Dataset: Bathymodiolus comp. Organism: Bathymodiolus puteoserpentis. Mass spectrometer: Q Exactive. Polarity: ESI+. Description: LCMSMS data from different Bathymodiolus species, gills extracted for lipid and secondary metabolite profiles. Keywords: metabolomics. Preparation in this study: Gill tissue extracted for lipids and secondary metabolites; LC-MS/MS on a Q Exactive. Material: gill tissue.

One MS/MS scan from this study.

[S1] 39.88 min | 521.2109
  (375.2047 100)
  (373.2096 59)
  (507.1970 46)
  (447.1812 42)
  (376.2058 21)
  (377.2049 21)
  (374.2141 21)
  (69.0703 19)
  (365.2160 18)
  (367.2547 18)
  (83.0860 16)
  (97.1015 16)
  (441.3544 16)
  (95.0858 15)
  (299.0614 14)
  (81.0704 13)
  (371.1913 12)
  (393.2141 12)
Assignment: Fragments with one fitting formula: 97.1015 C7H13+, 95.0858 C7H11+, 83.0860 C6H11+, 81.0704 C6H9+, 69.0703 C5H9+.
